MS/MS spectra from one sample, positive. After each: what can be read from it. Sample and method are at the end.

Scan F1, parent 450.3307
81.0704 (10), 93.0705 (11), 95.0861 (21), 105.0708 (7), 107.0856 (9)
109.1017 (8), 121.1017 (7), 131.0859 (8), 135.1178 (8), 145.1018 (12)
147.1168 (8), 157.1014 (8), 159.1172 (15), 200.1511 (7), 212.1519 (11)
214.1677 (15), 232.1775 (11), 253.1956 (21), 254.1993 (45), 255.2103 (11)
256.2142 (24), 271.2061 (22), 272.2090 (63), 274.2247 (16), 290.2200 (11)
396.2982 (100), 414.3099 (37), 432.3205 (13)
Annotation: Best ion formula, uncertain: C27H45O5+. The selected precursor is its M+1 isotope peak. Retention 6.0 min.

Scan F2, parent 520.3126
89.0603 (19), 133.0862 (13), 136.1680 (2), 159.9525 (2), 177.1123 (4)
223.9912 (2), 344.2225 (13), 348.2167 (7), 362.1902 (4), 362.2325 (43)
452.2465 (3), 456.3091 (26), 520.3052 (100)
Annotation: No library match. No confident formula. Small ions: 133.0862 C6H13O3+, 89.0603 C4H9O2+. Often a marker: 133.0862 (polyethylene glycol unit), 89.0603 (polyethylene glycol unit); isomers are possible. Retention 6.6 min.

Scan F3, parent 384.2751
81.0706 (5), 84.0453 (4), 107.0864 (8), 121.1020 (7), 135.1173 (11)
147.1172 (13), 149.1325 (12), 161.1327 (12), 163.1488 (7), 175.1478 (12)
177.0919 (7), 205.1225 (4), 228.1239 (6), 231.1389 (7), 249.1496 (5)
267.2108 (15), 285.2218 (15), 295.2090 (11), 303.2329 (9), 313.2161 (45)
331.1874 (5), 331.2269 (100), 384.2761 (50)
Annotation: C21H38NO5+; most likely C21H34O5 as [M+NH4]+. No structure assigned. Estimated probability 0.80. Retention 6.8 min.
Assigned peaks: 81.0706 = C6H9+ | 107.0864 = C8H11+ | 121.1020 = C9H13+ | 135.1173 = C10H15+ | 147.1172 = C11H15+ | 149.1325 = C11H17+ | 161.1327 = C12H17+ | 163.1488 = C12H19+ | 175.1478 = C13H19+ | 177.0919 = C11H13O2+ | 205.1225 = C13H17O2+ | 228.1239 = C11H18NO4+ | 267.2108 = C20H27+ | 285.2218 = C20H29O+ loss of CH9NO4 | 303.2329 = C20H31O2+ loss of CH7NO3 | 313.2161 = C21H29O2+ loss of H9NO3 | 331.2269 = C21H31O3+ loss of 2 H2O + NH3 | 384.2761 = C21H38NO5+ (precursor)

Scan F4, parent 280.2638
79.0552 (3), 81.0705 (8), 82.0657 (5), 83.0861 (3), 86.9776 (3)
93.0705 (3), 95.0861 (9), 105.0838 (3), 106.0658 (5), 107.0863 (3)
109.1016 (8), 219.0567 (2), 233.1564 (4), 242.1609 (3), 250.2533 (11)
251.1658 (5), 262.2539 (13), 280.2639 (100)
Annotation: Ion formula C18H34NO+; adduct and structure open. Estimated probability 0.99. Retention 8.5 min.
Assigned peaks: 79.0552 = C6H7+ | 81.0705 = C6H9+ | 82.0657 = C5H8N+ | 83.0861 = C6H11+ | 93.0705 = C7H9+ | 95.0861 = C7H11+ | 106.0658 = C7H8N+ | 107.0863 = C8H11+ | 109.1016 = C8H13+ | 250.2533 = C17H32N+ loss of CH2O | 262.2539 = C18H32N+ loss of H2O | 280.2639 = C18H34NO+ (precursor)

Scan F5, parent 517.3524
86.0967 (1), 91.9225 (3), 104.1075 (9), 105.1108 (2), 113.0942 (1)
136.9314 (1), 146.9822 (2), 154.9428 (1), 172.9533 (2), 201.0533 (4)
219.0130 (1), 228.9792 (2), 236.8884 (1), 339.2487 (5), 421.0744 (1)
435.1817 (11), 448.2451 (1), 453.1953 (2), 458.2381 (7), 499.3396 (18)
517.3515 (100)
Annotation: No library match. No confident formula. Small ions: 104.1075 C5H14NO+, 86.0967 C5H12N+. Often a marker: 104.1075 (choline); isomers are possible. Retention 9.0 min.

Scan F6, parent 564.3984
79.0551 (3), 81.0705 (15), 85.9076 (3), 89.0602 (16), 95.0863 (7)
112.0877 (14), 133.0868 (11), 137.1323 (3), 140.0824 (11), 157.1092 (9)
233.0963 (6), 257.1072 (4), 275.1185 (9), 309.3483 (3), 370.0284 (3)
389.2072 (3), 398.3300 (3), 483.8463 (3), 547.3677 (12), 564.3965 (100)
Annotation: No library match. No confident formula. Small ions: 140.0824 C6H10N3O+, 137.1323 C10H17+, 133.0868 C6H13O3+, 95.0863 C7H11+, 89.0602 C4H9O2+, 81.0705 C6H9+, 79.0551 C6H7+. Often a marker: 133.0868 (polyethylene glycol unit), 89.0602 (polyethylene glycol unit); isomers are possible. Retention 9.1 min.

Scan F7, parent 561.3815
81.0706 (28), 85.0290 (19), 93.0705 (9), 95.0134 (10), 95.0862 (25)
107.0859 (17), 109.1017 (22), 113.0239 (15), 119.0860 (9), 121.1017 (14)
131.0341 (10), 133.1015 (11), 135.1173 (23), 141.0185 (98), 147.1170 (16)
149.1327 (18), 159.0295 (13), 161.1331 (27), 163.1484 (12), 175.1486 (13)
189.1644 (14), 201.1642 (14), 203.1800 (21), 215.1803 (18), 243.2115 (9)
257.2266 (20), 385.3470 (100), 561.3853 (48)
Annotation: Best ion formula, uncertain: C33H53O7+. Estimated probability 0.53. Retention 9.5 min.
Assigned peaks: 81.0706 = C6H9+ | 85.0290 = C4H5O2+ | 93.0705 = C7H9+ | 95.0134 = C5H3O2+ | 95.0862 = C7H11+ | 107.0859 = C8H11+ | 109.1017 = C8H13+ | 113.0239 = C5H5O3+ | 119.0860 = C9H11+ | 121.1017 = C9H13+ | 131.0341 = C5H7O4+ | 133.1015 = C10H13+ | 135.1173 = C10H15+ | 141.0185 = C6H5O4+ | 147.1170 = C11H15+ | 149.1327 = C11H17+ | 159.0295 = C6H7O5+ | 161.1331 = C12H17+ | 163.1484 = C12H19+ | 175.1486 = C13H19+ | 189.1644 = C14H21+ | 201.1642 = C15H21+ | 203.1800 = C15H23+ | 215.1803 = C16H23+ | 243.2115 = C18H27+ | 257.2266 = C19H29+ | 385.3470 = C27H45O+ | 561.3853 = C33H53O7+ (precursor)

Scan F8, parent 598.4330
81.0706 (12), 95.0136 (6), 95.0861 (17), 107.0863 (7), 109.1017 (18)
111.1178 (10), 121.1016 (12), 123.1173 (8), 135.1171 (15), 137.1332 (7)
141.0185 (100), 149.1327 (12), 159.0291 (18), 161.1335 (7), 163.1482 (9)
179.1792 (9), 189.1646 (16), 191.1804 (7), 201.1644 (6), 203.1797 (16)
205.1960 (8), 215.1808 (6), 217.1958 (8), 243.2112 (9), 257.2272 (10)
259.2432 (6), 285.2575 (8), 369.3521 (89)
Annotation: Best ion formula, uncertain: C33H60NO8+. Estimated probability 0.59. Retention 9.6 min.
Assigned peaks: 81.0706 = C6H9+ | 95.0136 = C5H3O2+ | 95.0861 = C7H11+ | 107.0863 = C8H11+ | 109.1017 = C8H13+ | 111.1178 = C8H15+ | 121.1016 = C9H13+ | 123.1173 = C9H15+ | 135.1171 = C10H15+ | 137.1332 = C10H17+ | 141.0185 = C6H5O4+ | 149.1327 = C11H17+ | 159.0291 = C6H7O5+ | 161.1335 = C12H17+ | 163.1482 = C12H19+ | 179.1792 = C13H23+ | 189.1646 = C14H21+ | 191.1804 = C14H23+ | 201.1644 = C15H21+ | 203.1797 = C15H23+ | 205.1960 = C15H25+ | 215.1808 = C16H23+ | 217.1958 = C16H25+ | 243.2112 = C18H27+ | 257.2272 = C19H29+ | 259.2432 = C19H31+ | 285.2575 = C21H33+ | 369.3521 = C27H45+

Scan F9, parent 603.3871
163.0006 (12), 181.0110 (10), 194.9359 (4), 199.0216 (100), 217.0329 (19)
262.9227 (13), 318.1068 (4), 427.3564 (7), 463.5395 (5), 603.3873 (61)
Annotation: C33H56NaO8+; most likely C33H56O8 as [M+Na]+. No structure assigned. Class: Steroids and steroid derivatives. Estimated probability 0.79. Retention 9.6 min.
Assigned peaks: 163.0006 = C6H4NaO4+ | 181.0110 = C6H6NaO5+ | 199.0216 = C6H8NaO6+ | 217.0329 = C6H10NaO7+ | 427.3564 = C27H48NaO2+ | 603.3873 = C33H56NaO8+ (precursor)

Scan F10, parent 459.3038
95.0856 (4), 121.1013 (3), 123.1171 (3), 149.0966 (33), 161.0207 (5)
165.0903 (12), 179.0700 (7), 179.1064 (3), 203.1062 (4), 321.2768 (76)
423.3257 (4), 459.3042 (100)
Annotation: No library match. No confident formula. Small ions: 149.0966 C10H13O+, 95.0856 C7H11+. Retention 9.7 min.

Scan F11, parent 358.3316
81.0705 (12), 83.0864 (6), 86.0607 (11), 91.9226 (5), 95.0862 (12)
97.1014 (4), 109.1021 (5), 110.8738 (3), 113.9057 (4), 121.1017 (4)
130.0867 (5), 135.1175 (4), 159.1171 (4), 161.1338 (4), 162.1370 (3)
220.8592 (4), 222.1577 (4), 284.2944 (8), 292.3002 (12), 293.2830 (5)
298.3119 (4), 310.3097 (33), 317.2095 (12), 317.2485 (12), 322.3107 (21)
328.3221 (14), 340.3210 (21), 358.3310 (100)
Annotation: Ion formula C21H44NO3+; adduct and structure open. Estimated probability 0.97. Retention 9.7 min.
Assigned peaks: 81.0705 = C6H9+ | 83.0864 = C6H11+ | 86.0607 = C4H8NO+ | 95.0862 = C7H11+ | 97.1014 = C7H13+ | 109.1021 = C8H13+ | 121.1017 = C9H13+ | 130.0867 = C6H12NO2+ | 135.1175 = C10H15+ | 159.1171 = C12H15+ | 161.1338 = C12H17+ | 292.3002 = C20H38N+ loss of CH6O3 | 298.3119 = C19H40NO+ loss of C2H4O2 | 322.3107 = C21H40NO+ loss of 2 H2O | 328.3221 = C20H42NO2+ loss of CH2O | 340.3210 = C21H42NO2+ loss of H2O | 358.3310 = C21H44NO3+ (precursor)

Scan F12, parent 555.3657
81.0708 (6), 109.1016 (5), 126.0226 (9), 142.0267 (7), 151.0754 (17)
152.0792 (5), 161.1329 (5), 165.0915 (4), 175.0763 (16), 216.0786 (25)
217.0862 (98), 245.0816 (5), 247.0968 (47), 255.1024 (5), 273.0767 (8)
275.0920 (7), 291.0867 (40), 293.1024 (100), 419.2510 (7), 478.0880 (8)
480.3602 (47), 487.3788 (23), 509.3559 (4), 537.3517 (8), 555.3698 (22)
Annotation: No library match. Tentative formulas, best first: C32H52NaO6+, score 0.38. Small ions: 161.1329 C12H17+, 109.1016 C8H13+, 81.0708 C6H9+. Retention 9.9 min.

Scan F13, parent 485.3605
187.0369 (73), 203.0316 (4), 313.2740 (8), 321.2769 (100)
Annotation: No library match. Tentative formulas, best first: C29H50NaO4+, score 0.18. Retention 10.1 min.

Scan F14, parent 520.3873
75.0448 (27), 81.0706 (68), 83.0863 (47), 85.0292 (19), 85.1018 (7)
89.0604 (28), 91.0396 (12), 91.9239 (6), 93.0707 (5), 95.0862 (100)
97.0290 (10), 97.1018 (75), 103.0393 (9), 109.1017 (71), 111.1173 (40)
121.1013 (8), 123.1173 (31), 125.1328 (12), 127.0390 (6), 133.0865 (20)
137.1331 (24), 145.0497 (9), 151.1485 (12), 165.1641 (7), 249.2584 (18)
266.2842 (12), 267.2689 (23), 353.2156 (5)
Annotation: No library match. Tentative formulas, best first: C27H54NO8+, score 0.28. Small ions: 165.1641 C12H21+, 151.1485 C11H19+, 137.1331 C10H17+, 133.0865 C6H13O3+, 125.1328 C9H17+, 123.1173 C9H15+, 121.1013 C9H13+, 111.1173 C8H15+, 109.1017 C8H13+, 103.0393 C4H7O3+, 97.1018 C7H13+, 97.0290 C5H5O2+, 95.0862 C7H11+, 91.0396 C3H7O3+, 89.0604 C4H9O2+, 85.1018 C6H13+, 85.0292 C4H5O2+, 83.0863 C6H11+, 81.0706 C6H9+, 75.0448 C3H7O2+. Often a marker: 133.0865 (polyethylene glycol unit), 89.0604 (polyethylene glycol unit); isomers are possible. Retention 10.2 min.

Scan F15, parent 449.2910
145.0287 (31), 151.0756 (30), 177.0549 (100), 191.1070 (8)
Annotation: C26H41O6+; most likely C26H40O6 as [M+H]+. No structure assigned. Class: Cinnamic acids and derivatives. Estimated probability 0.79. Retention 10.2 min.
Assigned peaks: 145.0287 = C9H5O2+ | 151.0756 = C9H11O2+ | 177.0549 = C10H9O3+ | 191.1070 = C12H15O2+
Candidates for C26H40O6 [M+H]+, with the chance of each: 16-feruloyloxypalmitic acid, COc1cc(C=CC(=O)OCCCCCCCCCCCCCCCC(=O)O)ccc1O, p=0.46 | something else, p=0.54

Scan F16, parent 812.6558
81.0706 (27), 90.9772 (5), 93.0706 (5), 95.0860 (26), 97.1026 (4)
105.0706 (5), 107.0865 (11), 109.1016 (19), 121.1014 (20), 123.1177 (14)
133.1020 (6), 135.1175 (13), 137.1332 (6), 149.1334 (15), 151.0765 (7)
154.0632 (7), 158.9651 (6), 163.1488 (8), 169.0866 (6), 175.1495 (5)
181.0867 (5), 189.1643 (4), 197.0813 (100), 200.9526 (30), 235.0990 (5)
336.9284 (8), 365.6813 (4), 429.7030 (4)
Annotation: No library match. No confident formula. Small ions: 163.1488 C12H19+, 151.0765 C9H11O2+, 149.1334 C11H17+, 137.1332 C10H17+, 135.1175 C10H15+, 133.1020 C10H13+, 123.1177 C9H15+, 121.1014 C9H13+, 109.1016 C8H13+, 107.0865 C8H11+, 105.0706 C8H9+, 95.0860 C7H11+, 93.0706 C7H9+, 81.0706 C6H9+. Retention 11.9 min.

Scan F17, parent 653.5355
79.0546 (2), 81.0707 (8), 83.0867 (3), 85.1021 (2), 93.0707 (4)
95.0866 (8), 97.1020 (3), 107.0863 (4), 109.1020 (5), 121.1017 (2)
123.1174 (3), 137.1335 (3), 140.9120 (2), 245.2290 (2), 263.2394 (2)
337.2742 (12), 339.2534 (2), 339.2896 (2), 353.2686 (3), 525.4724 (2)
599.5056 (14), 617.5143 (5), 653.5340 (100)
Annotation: Best ion formula, uncertain: C39H73O7+. Retention 13.1 min.
Assigned peaks: 79.0546 = C6H7+ | 81.0707 = C6H9+ | 83.0867 = C6H11+ | 85.1021 = C6H13+ | 93.0707 = C7H9+ | 95.0866 = C7H11+ | 97.1020 = C7H13+ | 107.0863 = C8H11+ | 109.1020 = C8H13+ | 121.1017 = C9H13+ | 123.1174 = C9H15+ | 137.1335 = C10H17+ | 337.2742 = C21H37O3+ | 339.2534 = C20H35O4+ | 339.2896 = C21H39O3+ | 353.2686 = C21H37O4+ | 599.5056 = C39H67O4+ loss of 3 H2O | 617.5143 = C39H69O5+ loss of 2 H2O | 653.5340 = C39H73O7+ (precursor)

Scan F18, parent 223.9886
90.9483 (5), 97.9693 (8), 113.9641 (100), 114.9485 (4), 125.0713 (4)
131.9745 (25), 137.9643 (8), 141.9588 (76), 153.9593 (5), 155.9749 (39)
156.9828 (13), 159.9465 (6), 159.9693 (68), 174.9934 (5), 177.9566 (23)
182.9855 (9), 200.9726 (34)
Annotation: Reads as inorganic or metal-containing ion. Estimated probability 0.80. Retention 13.8 min.

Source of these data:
Species: Mus musculus
Acquired on: Q Exactive
Study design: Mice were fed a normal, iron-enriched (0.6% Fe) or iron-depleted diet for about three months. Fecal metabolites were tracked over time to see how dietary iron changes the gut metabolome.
Health: healthy
Method: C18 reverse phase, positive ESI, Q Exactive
Extract: methanol-water (4:1)
Material: feces
Treatment: iron-enriched diet (0.6% Fe)
Time: day 96
Dataset: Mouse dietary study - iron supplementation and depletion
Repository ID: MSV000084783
